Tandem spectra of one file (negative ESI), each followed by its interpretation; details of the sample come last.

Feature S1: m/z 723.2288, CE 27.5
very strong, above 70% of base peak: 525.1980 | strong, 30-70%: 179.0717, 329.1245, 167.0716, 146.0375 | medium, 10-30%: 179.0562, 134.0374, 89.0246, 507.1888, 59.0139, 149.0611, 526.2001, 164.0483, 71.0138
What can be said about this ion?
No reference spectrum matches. Tentative formulas, best first: C37H39O15- (100% of fragment height). Top candidate: [M-H]- of C37H40O15. Under C37H39O15-: main product ions: 525.1980 C25H33O12-, 507.1888 C25H31O11-, 329.1245 C15H21O8-, 179.0717 C10H11O3-, 179.0562 C6H11O6-, 167.0716 C9H11O3-, 149.0611 C9H9O2-, 89.0246 C3H5O3-, 71.0138 C3H3O2-, 59.0139 C2H3O2-.

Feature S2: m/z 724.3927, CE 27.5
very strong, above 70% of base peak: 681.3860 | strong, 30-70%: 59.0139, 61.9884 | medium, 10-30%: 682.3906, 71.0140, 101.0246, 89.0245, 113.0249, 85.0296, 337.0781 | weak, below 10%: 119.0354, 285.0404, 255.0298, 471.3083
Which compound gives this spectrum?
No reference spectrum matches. Tentative formulas, best first: C37H58NO13- (80% of fragment height). Under C37H58NO13-: main product ions: 681.3860 C36H57O12-, 337.0781 C12H17O11-, 285.0404 C15H9O6-, 119.0354 C4H7O4-, 113.0249 C5H5O3-, 101.0246 C4H5O3-, 89.0245 C3H5O3-, 85.0296 C4H5O2-, 71.0140 C3H3O2-, 59.0139 C2H3O2-.

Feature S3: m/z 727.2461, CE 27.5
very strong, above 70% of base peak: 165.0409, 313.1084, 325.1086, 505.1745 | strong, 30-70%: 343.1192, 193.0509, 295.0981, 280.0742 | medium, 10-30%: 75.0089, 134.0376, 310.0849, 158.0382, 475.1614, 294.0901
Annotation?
Best ion formula, uncertain: C33H43O18-. (p = 0.86).
Annotated peaks: 475.1614: C24H27O10- | 343.1192: C19H19O6- | 325.1086: C19H17O5- | 313.1084: C18H17O5- | 310.0849: C18H14O5-• | 295.0981: C18H15O4- | 294.0901: C18H14O4-• | 280.0742: C17H12O4-• | 193.0509: C10H9O4- | 165.0409: C5H9O6- | 158.0382: C10H6O2-• | 134.0376: C8H6O2-• | 75.0089: C2H3O3-

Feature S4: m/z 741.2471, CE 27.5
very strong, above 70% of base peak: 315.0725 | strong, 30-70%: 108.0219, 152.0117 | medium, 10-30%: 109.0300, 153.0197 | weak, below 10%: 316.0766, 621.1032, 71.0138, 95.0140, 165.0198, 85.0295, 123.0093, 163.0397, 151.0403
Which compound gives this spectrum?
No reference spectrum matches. Tentative formulas, best first: C30H45O21- (88% of fragment height); C31H41N4O17- (94% of fragment height). Under C30H45O21-: fragment formulas: 315.0725 C13H15O9-, 153.0197 C7H5O4-, 109.0300 C6H5O2-.

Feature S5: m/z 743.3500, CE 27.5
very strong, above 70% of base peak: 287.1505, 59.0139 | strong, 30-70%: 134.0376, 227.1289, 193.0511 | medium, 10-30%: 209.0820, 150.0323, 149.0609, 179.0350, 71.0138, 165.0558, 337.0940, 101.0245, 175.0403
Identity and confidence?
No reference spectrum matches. Tentative formulas, best first: C36H55O16- (93% of fragment height). Under C36H55O16-: fragments: 337.0940 C16H17O8-, 287.1505 C14H23O6-, 227.1289 C12H19O4-, 209.0820 C11H13O4-, 193.0511 C10H9O4-, 179.0350 C9H7O4-, 175.0403 C10H7O3-, 165.0558 C9H9O3-, 149.0609 C9H9O2-, 101.0245 C4H5O3-, 71.0138 C3H3O2-, 59.0139 C2H3O2-.

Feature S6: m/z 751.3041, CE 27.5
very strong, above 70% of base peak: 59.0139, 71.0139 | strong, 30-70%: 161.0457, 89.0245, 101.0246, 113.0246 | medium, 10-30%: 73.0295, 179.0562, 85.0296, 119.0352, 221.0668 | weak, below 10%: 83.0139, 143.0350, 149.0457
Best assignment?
Likely formula C33H52O19 ([M-H]-, ion C33H51O19-). (p = 0.81).
Annotated peaks: 221.0668: C8H13O7- | 179.0562: C6H11O6- | 161.0457: C6H9O5- | 149.0457: C5H9O5- | 143.0350: C6H7O4- | 119.0352: C4H7O4- | 113.0246: C5H5O3- | 101.0246: C4H5O3- | 89.0245: C3H5O3- | 85.0296: C4H5O2- | 83.0139: C4H3O2- | 73.0295: C3H5O2- | 71.0139: C3H3O2- | 59.0139: C2H3O2-

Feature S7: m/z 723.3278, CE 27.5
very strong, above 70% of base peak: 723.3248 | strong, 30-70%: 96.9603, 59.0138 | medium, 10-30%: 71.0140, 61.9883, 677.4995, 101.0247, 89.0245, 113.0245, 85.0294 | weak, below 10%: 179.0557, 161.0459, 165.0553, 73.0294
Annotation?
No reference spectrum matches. No confident formula. Fragments with one fitting formula: 161.0459 C6H9O5-, 113.0245 C5H5O3-, 101.0247 C4H5O3-, 89.0245 C3H5O3-, 85.0294 C4H5O2-, 73.0294 C3H5O2-, 71.0140 C3H3O2-, 59.0138 C2H3O2-. Possible markers: 113.0245 (hexuronic acid or hexose fragment), 89.0245 (lactate).

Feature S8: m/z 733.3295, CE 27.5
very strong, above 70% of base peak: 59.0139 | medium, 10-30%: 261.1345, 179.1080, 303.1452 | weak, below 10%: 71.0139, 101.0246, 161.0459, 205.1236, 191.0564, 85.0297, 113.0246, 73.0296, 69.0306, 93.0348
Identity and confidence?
Best ion formula, uncertain: C34H53O17-. (p = 0.82).
Annotated peaks: 303.1452: C14H23O7- | 261.1345: C12H21O6- | 205.1236: C13H17O2- | 191.0564: C7H11O6- | 179.1080: C11H15O2- | 161.0459: C6H9O5- | 113.0246: C5H5O3- | 101.0246: C4H5O3- | 85.0297: C4H5O2- | 71.0139: C3H3O2- | 59.0139: C2H3O2-

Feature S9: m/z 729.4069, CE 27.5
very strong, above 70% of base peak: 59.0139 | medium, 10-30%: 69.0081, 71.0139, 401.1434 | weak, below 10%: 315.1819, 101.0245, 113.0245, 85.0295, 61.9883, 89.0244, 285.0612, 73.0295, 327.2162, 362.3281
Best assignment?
Likely formula C36H60O12 ([M+HCOO]-, ion C37H61O14-). (p = 0.75).
Annotated peaks: 315.1819: C16H27O6- | 113.0245: C5H5O3- | 101.0245: C4H5O3- | 89.0244: C3H5O3- | 85.0295: C4H5O2- | 73.0295: C3H5O2- | 71.0139: C3H3O2- | 59.0139: C2H3O2-

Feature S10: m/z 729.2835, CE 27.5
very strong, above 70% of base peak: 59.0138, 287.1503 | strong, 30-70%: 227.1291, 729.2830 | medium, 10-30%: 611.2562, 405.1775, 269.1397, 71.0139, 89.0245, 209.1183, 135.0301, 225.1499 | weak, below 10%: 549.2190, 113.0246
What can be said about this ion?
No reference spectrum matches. Tentative formulas, best first: C30H49O20- (97% of fragment height); C31H45N4O16- (97% of fragment height). Under C30H49O20-: main product ions: 611.2562 C26H43O16-, 549.2190 C24H37O14-, 405.1775 C18H29O10-, 287.1503 C14H23O6-, 269.1397 C14H21O5-, 227.1291 C12H19O4-, 225.1499 C13H21O3-, 209.1183 C12H17O3-, 135.0301 C4H7O5-, 113.0246 C5H5O3-, 89.0245 C3H5O3-, 71.0139 C3H3O2-, 59.0138 C2H3O2-. Neutral losses: C12H20O10 to 405.1775.

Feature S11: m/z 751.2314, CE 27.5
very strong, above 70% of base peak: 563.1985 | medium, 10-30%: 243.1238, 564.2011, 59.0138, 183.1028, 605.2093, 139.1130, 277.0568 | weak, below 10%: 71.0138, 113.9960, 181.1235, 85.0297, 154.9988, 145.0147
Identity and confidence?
Best ion formula, uncertain: C31H43O21-. (p = 0.61).
Annotated peaks: 605.2093: C26H37O16- (loss of C5H6O5) | 563.1985: C24H35O15- (loss of C7H8O6) | 277.0568: C10H13O9- | 243.1238: C12H19O5- | 183.1028: C10H15O3- | 181.1235: C11H17O2- | 145.0147: C5H5O5- | 139.1130: C9H15O- | 85.0297: C4H5O2- | 71.0138: C3H3O2- | 59.0138: C2H3O2-

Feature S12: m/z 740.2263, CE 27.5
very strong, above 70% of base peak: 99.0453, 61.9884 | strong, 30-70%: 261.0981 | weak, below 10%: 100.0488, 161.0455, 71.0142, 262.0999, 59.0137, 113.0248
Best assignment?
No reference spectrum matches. Tentative formulas, best first: C29H42NO21- (94% of fragment height). Under C29H42NO21-: peaks explained: 261.0981 C11H17O7-, 99.0453 C5H7O2-.

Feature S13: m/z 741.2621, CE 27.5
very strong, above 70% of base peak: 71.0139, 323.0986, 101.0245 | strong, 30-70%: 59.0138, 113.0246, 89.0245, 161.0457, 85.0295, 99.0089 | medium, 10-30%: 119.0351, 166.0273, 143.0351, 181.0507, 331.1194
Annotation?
[M-H]- of C34H46O18; a weak lead is COc1cc(C2OCC3C(c4cc(OC)c(OC5OC(COC6OC(CO)C(O)C(O)C6O)C(O)C(O)C5O)c(OC)c4)OCC23)cc(OC)c1O or something close to it. (p = 0.52).
Annotated peaks: 331.1194: C18H19O6- | 323.0986: C12H19O10- | 181.0507: C9H9O4- | 166.0273: C8H6O4-• | 161.0457: C6H9O5- | 143.0351: C6H7O4- | 119.0351: C4H7O4- | 113.0246: C5H5O3- | 101.0245: C4H5O3- | 99.0089: C4H3O3- | 89.0245: C3H5O3- | 85.0295: C4H5O2- | 71.0139: C3H3O2- | 59.0138: C2H3O2-
Candidates for C34H46O18 [M-H]-, with the chance of each: COc1cc(C2OCC3C(c4cc(OC)c(OC5OC(COC6OC(CO)C(O)C(O)C6O)C(O)C(O)C5O)c(OC)c4)OCC23)cc(OC)c1O 0.26 | not listed 0.74

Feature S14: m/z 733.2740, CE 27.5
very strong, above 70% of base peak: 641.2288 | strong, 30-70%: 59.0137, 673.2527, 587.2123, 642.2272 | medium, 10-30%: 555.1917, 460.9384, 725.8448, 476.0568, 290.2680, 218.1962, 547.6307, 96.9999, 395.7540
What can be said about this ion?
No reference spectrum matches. No confident formula. Neutral losses: C2H4O2 to 673.2527. Fragments with one fitting formula: 59.0137 C2H3O2-.

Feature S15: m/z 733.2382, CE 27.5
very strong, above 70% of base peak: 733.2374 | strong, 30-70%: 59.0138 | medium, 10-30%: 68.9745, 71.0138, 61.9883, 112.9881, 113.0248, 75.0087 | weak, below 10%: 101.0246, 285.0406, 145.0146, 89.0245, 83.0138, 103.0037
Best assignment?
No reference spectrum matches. No confident formula. Fragments with one fitting formula: 145.0146 C5H5O5-, 113.0248 C5H5O3-, 103.0037 C3H3O4-, 101.0246 C4H5O3-, 89.0245 C3H5O3-, 83.0138 C4H3O2-, 75.0087 C2H3O3-, 71.0138 C3H3O2-, 59.0138 C2H3O2-. Possible markers: 113.0248 (hexuronic acid or hexose fragment), 89.0245 (lactate).

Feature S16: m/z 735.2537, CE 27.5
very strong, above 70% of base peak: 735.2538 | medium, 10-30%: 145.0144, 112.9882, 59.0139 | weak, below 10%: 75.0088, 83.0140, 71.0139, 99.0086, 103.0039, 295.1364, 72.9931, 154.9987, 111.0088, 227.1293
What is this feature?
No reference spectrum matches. No confident formula. Fragments with one fitting formula: 145.0144 C5H5O5-, 111.0088 C5H3O3-, 103.0039 C3H3O4-, 99.0086 C4H3O3-, 83.0140 C4H3O2-, 75.0088 C2H3O3-, 72.9931 C2HO3-, 71.0139 C3H3O2-, 59.0139 C2H3O2-.

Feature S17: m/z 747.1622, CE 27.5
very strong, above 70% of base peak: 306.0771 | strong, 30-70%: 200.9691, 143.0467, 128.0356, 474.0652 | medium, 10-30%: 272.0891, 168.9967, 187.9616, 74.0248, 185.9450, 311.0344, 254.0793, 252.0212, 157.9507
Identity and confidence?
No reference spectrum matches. No confident formula. Fragments with one fitting formula: 143.0467 C5H7N2O3-, 128.0356 C5H6NO3-, 74.0248 C2H4NO2-. Possible markers: 74.0248 (glycinate).

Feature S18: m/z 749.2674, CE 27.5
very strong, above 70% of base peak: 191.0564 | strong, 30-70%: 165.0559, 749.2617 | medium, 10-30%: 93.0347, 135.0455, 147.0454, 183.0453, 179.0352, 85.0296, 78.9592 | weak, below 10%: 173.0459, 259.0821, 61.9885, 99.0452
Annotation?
Best ion formula, uncertain: C36H45O17-. (p = 0.59).
Annotated peaks: 749.2617: C36H45O17- (precursor) | 259.0821: C11H15O7- | 191.0564: C7H11O6- | 183.0453: C12H7O2- | 179.0352: C9H7O4- | 173.0459: C7H9O5- | 165.0559: C9H9O3- | 147.0454: C9H7O2- | 135.0455: C8H7O2- | 99.0452: C5H7O2- | 93.0347: C6H5O- | 85.0296: C4H5O2-

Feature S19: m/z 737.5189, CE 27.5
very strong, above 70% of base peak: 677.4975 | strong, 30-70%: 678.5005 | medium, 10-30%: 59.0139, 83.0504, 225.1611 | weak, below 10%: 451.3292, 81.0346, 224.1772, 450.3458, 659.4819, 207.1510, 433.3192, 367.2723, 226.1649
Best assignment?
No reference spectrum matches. No confident formula. Neutral losses: C2H4O2 to 677.4975. Fragments with one fitting formula: 83.0504 C5H7O-, 59.0139 C2H3O2-.

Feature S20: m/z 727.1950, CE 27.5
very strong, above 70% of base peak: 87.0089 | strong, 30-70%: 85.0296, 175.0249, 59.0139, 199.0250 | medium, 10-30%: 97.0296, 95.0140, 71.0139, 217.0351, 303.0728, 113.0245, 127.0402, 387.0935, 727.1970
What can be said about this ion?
Likely formula C28H40O22 ([M-H]-, ion C28H39O22-). (p = 0.75).
Annotated peaks: 727.1970: C28H39O22- (precursor) | 387.0935: C16H19O11- | 303.0728: C12H15O9- | 217.0351: C8H9O7- | 199.0250: C8H7O6- | 175.0249: C6H7O6- | 127.0402: C6H7O3- | 113.0245: C5H5O3- | 97.0296: C5H5O2- | 95.0140: C5H3O2- | 87.0089: C3H3O3- | 85.0296: C4H5O2- | 71.0139: C3H3O2- | 59.0139: C2H3O2-

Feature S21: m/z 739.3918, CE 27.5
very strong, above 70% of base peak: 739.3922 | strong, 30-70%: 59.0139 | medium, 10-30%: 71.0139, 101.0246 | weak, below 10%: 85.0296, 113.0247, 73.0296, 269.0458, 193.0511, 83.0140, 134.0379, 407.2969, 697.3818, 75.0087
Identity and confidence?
Likely formula C38H60O14 ([M-H]-, ion C38H59O14-). (p = 0.84).
Annotated peaks: 739.3922: C38H59O14- (precursor) | 697.3818: C36H57O13- (loss of C2H2O) | 407.2969: C28H39O2- | 269.0458: C15H9O5- | 193.0511: C10H9O4- | 113.0247: C5H5O3- | 101.0246: C4H5O3- | 85.0296: C4H5O2- | 83.0140: C4H3O2- | 75.0087: C2H3O3- | 73.0296: C3H5O2- | 71.0139: C3H3O2- | 59.0139: C2H3O2-

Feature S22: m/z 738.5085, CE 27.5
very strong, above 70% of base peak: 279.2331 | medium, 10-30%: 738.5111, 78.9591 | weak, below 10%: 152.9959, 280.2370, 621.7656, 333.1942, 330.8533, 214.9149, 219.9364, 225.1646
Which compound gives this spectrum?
Likely formula C41H74NO8P ([M-H]-, ion C41H73NO8P-). Likely class: Glycerophospholipids. (p = 0.96).
Annotated peaks: 738.5111: C41H73NO8P- (precursor) | 279.2331: C18H31O2- | 225.1646: C17H21- | 152.9959: C3H6O5P- | 78.9591: O3P-
Candidates for C41H74NO8P [M-H]-, with the chance of each: LNAPE 18:2/N-18:2, CCCCCC=CCC=CCCCCCCCC(=O)NCCOP(=O)(O)OCC(O)COC(=O)CCCCCCCC=CCC=CCCCCC 0.30 | not listed 0.70

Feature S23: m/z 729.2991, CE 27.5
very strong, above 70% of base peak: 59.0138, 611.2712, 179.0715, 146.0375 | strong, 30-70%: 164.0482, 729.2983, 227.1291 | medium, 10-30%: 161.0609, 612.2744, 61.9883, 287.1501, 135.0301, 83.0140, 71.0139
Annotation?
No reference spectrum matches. Tentative formulas, best first: C35H45N4O13- (93% of fragment height). Fragments with one fitting formula: 83.0140 C4H3O2-, 71.0139 C3H3O2-, 59.0138 C2H3O2-.

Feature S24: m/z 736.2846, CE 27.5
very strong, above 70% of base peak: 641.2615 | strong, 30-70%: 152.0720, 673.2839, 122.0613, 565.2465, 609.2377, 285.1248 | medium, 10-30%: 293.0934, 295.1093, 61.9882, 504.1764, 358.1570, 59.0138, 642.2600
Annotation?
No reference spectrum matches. No confident formula. Fragments with one fitting formula: 152.0720 C8H10NO2-, 122.0613 C7H8NO-, 59.0138 C2H3O2-.

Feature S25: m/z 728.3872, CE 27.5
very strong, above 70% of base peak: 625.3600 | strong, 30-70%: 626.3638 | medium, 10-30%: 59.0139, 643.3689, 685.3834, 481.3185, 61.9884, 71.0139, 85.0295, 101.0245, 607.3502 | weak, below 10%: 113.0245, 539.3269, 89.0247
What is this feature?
Best ion formula, uncertain: C36H58NO14-. (p = 0.83).
Annotated peaks: 685.3834: C35H57O13- (loss of HNCO) | 625.3600: C33H53O11- (loss of C3H5NO3) | 607.3502: C33H51O10- (loss of C3H7NO4) | 481.3185: C27H45O7- | 113.0245: C5H5O3- | 101.0245: C4H5O3- | 89.0247: C3H5O3- | 85.0295: C4H5O2- | 71.0139: C3H3O2- | 59.0139: C2H3O2-

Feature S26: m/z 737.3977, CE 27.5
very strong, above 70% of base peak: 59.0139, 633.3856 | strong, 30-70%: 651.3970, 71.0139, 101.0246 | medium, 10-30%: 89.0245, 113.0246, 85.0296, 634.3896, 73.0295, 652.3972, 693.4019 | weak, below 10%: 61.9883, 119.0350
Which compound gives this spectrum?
Likely formula C35H62O16 ([M-H]-, ion C35H61O16-). (p = 0.87).
Annotated peaks: 651.3970: C32H59O13- (loss of C3H2O3) | 633.3856: C32H57O12- (loss of C3H4O4) | 119.0350: C4H7O4- | 113.0246: C5H5O3- | 101.0246: C4H5O3- | 89.0245: C3H5O3- | 85.0296: C4H5O2- | 73.0295: C3H5O2- | 71.0139: C3H3O2- | 59.0139: C2H3O2-

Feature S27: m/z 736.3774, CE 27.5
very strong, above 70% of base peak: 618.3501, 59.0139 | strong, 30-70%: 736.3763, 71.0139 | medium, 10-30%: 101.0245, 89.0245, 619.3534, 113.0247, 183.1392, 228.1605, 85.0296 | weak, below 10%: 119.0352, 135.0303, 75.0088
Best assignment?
Best ion formula, uncertain: C34H58NO16-. (p = 0.57).
Annotated peaks: 736.3763: C34H58NO16- (precursor) | 618.3501: C30H52NO12- (loss of C4H6O4) | 228.1605: C12H22NO3- | 183.1392: C11H19O2- | 135.0303: C4H7O5- | 119.0352: C4H7O4- | 113.0247: C5H5O3- | 101.0245: C4H5O3- | 89.0245: C3H5O3- | 85.0296: C4H5O2- | 75.0088: C2H3O3- | 71.0139: C3H3O2- | 59.0139: C2H3O2-

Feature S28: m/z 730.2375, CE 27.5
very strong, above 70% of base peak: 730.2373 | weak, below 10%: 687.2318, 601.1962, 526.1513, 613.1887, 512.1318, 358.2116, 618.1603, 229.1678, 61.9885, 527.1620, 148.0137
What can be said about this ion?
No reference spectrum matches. No confident formula. Neutral losses: HNCO to 687.2318, C5H7NO3 to 601.1962.

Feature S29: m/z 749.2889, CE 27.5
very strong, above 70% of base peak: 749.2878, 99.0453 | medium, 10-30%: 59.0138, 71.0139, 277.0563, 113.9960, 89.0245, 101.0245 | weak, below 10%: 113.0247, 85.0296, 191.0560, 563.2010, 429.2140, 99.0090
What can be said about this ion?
Best ion formula, uncertain: C33H49O19-. (p = 0.78).
Annotated peaks: 749.2878: C33H49O19- (precursor) | 563.2010: C24H35O15- (loss of C9H14O4) | 429.2140: C21H33O9- | 277.0563: C10H13O9- | 191.0560: C7H11O6- | 113.9960: C4H2O4-• | 113.0247: C5H5O3- | 101.0245: C4H5O3- | 99.0453: C5H7O2- | 99.0090: C4H3O3- | 89.0245: C3H5O3- | 85.0296: C4H5O2- | 71.0139: C3H3O2- | 59.0138: C2H3O2-

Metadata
Source given for the study: Platycodon grandiflorus
Acquired on: Q Exactive
Study: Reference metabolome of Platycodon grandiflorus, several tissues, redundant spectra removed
